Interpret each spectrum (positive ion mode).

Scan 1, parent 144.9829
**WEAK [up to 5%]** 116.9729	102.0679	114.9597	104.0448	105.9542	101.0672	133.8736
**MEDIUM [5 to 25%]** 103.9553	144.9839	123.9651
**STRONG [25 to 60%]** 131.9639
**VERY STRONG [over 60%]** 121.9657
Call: Reads as inorganic or metal-containing ion. RT 563 s.

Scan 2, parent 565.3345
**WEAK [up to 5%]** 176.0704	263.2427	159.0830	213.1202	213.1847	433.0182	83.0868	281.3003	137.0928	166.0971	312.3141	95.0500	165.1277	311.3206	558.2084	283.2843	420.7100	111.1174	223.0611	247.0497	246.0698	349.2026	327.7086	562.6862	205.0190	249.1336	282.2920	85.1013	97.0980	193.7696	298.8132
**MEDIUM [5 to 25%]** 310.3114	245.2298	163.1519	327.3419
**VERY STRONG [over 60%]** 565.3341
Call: Low-mass fragments fit 166.0971 C8H12N3O+, 165.1277 C11H17O+, 111.1174 C8H15+, 85.1013 C6H13+. No formula scored well. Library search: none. RT 567 s.

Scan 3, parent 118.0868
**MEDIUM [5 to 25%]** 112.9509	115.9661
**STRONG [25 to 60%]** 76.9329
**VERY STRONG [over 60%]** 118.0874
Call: Ion formula probably C5H12NO2+. RT 560 s.

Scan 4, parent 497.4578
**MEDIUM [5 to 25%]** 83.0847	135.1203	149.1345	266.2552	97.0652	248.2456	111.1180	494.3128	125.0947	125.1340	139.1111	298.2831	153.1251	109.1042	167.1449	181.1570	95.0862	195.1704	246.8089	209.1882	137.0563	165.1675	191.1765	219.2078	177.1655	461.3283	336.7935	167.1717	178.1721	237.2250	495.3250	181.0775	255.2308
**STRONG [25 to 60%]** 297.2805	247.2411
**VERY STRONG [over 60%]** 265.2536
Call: Ion formula probably C31H61O4+. A better scan would help confirm this. RT 561 s.

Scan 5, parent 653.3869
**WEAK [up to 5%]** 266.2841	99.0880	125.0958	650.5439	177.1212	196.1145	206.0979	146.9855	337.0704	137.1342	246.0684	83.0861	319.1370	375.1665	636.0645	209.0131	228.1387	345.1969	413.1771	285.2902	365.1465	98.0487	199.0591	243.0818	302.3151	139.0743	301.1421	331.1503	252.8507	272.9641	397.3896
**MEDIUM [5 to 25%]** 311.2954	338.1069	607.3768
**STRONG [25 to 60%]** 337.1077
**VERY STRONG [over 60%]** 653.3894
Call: Low-mass fragments fit 125.0958 C8H13O+, 83.0861 C6H11+. No formula scored well. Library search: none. RT 563 s.

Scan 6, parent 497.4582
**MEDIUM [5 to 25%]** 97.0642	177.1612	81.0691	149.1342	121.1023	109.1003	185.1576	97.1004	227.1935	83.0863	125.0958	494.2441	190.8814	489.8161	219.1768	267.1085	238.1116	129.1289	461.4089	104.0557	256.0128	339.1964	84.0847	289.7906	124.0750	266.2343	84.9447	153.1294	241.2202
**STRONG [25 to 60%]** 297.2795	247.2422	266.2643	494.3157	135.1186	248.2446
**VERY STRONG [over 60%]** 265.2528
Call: Ion formula probably C31H61O4+. Likely class: Fatty Acyls. RT 559 s.
Annotated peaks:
  81.0691 C6H9+
  83.0863 C6H11+
  97.0642 C6H9O+
  97.1004 C7H13+
  109.1003 C8H13+
  121.1023 C9H13+
  125.0958 C8H13O+
  247.2422 C18H31+
  265.2528 C18H33O+
  297.2795 C19H37O2+

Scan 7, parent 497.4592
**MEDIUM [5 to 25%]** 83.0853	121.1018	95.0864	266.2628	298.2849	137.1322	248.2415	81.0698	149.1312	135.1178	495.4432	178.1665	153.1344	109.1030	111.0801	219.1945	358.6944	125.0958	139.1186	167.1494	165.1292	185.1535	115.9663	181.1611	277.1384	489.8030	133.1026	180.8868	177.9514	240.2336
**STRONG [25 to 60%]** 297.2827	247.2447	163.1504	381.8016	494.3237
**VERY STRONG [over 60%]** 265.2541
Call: Ion formula probably C31H61O4+. A better scan would help confirm this. RT 562 s.

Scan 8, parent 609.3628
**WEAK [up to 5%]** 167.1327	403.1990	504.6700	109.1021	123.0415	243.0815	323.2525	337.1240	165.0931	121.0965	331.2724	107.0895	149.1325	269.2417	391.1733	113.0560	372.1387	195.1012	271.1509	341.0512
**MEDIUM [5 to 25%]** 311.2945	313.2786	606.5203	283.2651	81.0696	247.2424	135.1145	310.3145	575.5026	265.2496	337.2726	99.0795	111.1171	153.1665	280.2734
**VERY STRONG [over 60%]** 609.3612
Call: Low-mass fragments fit 149.1325 C11H17+, 111.1171 C8H15+, 81.0696 C6H9+. No formula scored well. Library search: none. RT 567 s.

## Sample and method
Sample origin: Homo sapiens
MS platform: maXis
Material: stool
Cesarean delivery: No
Treatment: antibiotic use: <1 week
Clinical group: rotavirus vaccine non-responder
Extract: 90% ethanol
Data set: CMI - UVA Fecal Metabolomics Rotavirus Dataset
